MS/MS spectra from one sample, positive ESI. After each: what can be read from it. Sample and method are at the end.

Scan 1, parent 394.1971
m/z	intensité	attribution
70.0654	315	C4H8N+
72.0810	1000	C4H10N+
84.0808	210	C5H10N+
86.0965	401	C5H12N+
120.0807	271	C8H10N+
129.1022	262	C6H13N2O+
136.0761	108	C8H10NO+
166.0866	82	C9H12NO2+
201.1236	289	C9H17N2O3+
229.1188	256	C10H17N2O4+
Interpretation: [M+H]+ of C19H27N3O6; a weak lead is Val-Glu-Phe, CC(C)C(N)C(=O)NC(CCC(=O)O)C(=O)NC(Cc1ccccc1)C(=O)O or something close to it. Class: Carboxylic acids and derivatives. Estimated probability 0.68. RT 157 s.
Possible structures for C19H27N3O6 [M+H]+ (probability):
  0.68 Val-Glu-Phe, CC(C)C(N)C(=O)NC(CCC(=O)O)C(=O)NC(Cc1ccccc1)C(=O)O
  0.32 something else

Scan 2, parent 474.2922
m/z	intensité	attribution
70.0654	172	C4H8N+
72.0811	171	C4H10N+
74.0602	162	C3H8NO+
84.0809	72	C5H10N+
86.0965	1000	C5H12N+
129.1023	93	C6H13N2O+
143.1181	157	C7H15N2O+
187.1058	69
212.1034	272	C9H14N3O3+
230.1137	174	C9H16N3O4+
Interpretation: C21H40N5O7+; most likely C21H39N5O7 as [M+H]+. No structure assigned. Estimated probability 0.90. RT 169 s.

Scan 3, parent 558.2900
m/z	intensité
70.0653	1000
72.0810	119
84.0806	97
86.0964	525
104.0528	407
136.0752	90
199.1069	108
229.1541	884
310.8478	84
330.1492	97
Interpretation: Fragments with one fitting formula: 86.0964 C5H12N+, 84.0806 C5H10N+, 72.0810 C4H10N+, 70.0653 C4H8N+. Formula: undetermined. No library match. RT 177 s.

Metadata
Species: Rattus
MS platform: Q Exactive
Preparation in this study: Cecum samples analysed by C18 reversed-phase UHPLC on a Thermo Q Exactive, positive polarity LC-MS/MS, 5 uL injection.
Material: cecum
Method: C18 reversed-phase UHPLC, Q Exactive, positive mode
Project: SEED - Rat Cecum
Keywords: SEED, CMI, rat, cecum
Repository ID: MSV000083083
